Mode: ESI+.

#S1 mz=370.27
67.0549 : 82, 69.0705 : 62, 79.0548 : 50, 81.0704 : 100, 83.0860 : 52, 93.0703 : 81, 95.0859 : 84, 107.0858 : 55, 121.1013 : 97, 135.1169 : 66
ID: Small ions: 107.0858 C8H11+, 95.0859 C7H11+, 93.0703 C7H9+, 83.0860 C6H11+, 81.0704 C6H9+, 79.0548 C6H7+, 69.0705 C5H9+, 67.0549 C5H7+. Formula: undetermined. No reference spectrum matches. Retention time: 5.2 min.

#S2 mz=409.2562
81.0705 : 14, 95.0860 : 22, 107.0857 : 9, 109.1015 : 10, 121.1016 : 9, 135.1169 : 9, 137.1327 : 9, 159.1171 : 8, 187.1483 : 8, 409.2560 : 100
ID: Small ions: 159.1171 C12H15+, 137.1327 C10H17+, 109.1015 C8H13+, 107.0857 C8H11+, 95.0860 C7H11+, 81.0705 C6H9+. Formula: undetermined. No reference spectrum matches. Retention time: 5.2 min.

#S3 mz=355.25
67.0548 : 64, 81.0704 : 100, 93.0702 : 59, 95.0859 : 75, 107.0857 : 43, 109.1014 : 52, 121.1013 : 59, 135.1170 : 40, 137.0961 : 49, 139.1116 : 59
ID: Small ions: 109.1014 C8H13+, 107.0857 C8H11+, 95.0859 C7H11+, 93.0702 C7H9+, 81.0704 C6H9+, 67.0548 C5H7+. Formula: undetermined. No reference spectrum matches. Retention time: 5.3 min.

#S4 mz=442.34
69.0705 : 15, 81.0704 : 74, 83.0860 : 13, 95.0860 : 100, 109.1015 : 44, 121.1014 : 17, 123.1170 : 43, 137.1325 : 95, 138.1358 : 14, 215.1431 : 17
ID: Ion formula C29H45O3+; adduct and structure open. The selected precursor is its M+1 isotope peak. (p = 0.97). Retention time: 5.2 min.

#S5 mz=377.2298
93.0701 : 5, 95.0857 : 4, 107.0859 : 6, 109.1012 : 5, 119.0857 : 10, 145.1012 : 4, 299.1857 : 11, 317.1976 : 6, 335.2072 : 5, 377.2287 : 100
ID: Small ions: 145.1012 C11H13+, 119.0857 C9H11+, 109.1012 C8H13+, 107.0859 C8H11+, 95.0857 C7H11+, 93.0701 C7H9+. Formula: undetermined. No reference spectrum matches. Retention time: 5.3 min.

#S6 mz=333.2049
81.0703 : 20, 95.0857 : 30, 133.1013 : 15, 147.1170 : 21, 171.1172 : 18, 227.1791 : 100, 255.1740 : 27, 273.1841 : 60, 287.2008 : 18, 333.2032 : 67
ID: Small ions: 171.1172 C13H15+, 95.0857 C7H11+, 81.0703 C6H9+. Formula: undetermined. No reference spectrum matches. Retention time: 5.2 min.

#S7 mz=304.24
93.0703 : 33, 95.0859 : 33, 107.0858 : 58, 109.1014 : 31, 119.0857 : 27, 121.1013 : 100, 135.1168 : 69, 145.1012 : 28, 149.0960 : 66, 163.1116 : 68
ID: Small ions: 145.1012 C11H13+, 119.0857 C9H11+, 109.1014 C8H13+, 107.0858 C8H11+, 95.0859 C7H11+, 93.0703 C7H9+. Formula: undetermined. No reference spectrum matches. Retention time: 5.1 min.

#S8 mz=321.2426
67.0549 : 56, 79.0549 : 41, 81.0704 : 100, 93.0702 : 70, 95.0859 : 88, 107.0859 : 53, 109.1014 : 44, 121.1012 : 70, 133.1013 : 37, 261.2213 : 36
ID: Small ions: 109.1014 C8H13+, 107.0859 C8H11+, 95.0859 C7H11+, 93.0702 C7H9+, 81.0704 C6H9+, 79.0549 C6H7+, 67.0549 C5H7+. Formula: undetermined. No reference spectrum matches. Retention time: 5.1 min.

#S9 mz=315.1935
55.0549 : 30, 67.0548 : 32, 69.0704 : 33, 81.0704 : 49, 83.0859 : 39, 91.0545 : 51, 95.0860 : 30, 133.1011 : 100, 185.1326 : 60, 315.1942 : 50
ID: Small ions: 95.0860 C7H11+, 91.0545 C7H7+, 83.0859 C6H11+, 81.0704 C6H9+, 69.0704 C5H9+, 67.0548 C5H7+, 55.0549 C4H7+. Possible markers: 91.0545 (benzyl or tropylium). Formula: undetermined. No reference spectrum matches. Retention time: 5.1 min.

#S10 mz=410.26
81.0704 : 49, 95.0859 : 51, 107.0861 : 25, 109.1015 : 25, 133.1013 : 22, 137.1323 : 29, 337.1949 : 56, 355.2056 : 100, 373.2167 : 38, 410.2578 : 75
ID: Small ions: 137.1323 C10H17+, 109.1015 C8H13+, 107.0861 C8H11+, 95.0859 C7H11+, 81.0704 C6H9+. Formula: undetermined. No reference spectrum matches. Retention time: 5.2 min.

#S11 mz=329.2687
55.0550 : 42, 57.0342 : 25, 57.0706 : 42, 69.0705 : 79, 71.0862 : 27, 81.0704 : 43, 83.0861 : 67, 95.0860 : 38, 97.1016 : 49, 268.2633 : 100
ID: Small ions: 97.1016 C7H13+, 95.0860 C7H11+, 83.0861 C6H11+, 81.0704 C6H9+, 71.0862 C5H11+, 69.0705 C5H9+, 57.0706 C4H9+, 57.0342 C3H5O+, 55.0550 C4H7+. Formula: undetermined. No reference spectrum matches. Retention time: 5.0 min.

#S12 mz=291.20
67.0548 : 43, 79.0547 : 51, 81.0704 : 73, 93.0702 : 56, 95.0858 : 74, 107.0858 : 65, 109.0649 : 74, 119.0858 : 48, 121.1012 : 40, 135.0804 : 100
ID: Small ions: 81.0704 C6H9+, 79.0547 C6H7+, 67.0548 C5H7+. Formula: undetermined. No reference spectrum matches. Retention time: 5.0 min.

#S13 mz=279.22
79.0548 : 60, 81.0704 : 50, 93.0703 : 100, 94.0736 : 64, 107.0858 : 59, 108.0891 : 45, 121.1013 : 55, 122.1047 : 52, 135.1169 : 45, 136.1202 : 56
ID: Small ions: 79.0548 C6H7+. Formula: undetermined. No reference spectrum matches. Retention time: 5.3 min.

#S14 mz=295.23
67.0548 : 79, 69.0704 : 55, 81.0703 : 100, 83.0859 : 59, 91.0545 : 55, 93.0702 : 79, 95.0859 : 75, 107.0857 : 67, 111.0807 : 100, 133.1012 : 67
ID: Small ions: 95.0859 C7H11+, 93.0702 C7H9+, 91.0545 C7H7+, 83.0859 C6H11+, 81.0703 C6H9+, 69.0704 C5H9+, 67.0548 C5H7+. Possible markers: 91.0545 (benzyl or tropylium). Formula: undetermined. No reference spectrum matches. Retention time: 5.0 min.

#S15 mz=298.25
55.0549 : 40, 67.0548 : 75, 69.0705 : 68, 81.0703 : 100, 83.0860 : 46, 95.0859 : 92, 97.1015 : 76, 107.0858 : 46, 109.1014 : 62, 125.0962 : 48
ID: Small ions: 125.0962 C8H13O+, 109.1014 C8H13+, 107.0858 C8H11+, 97.1015 C7H13+, 95.0859 C7H11+, 83.0860 C6H11+, 81.0703 C6H9+, 69.0705 C5H9+, 67.0548 C5H7+, 55.0549 C4H7+. Formula: undetermined. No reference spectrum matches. Retention time: 5.0 min.

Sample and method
Source: Euphorbiaceae
Instrument: Q-Exactive Plus
Preparation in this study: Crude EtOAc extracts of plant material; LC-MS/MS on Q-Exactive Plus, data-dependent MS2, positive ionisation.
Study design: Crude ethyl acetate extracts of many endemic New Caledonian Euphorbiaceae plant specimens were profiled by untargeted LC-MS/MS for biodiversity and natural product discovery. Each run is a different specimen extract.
Setting: New Caledonia
Extract: ethyl acetate
Material: plant crude extract
Method: Q-Exactive Plus, ddMS2, positive mode
Title: New Caledonian Euphorbiaceae part2
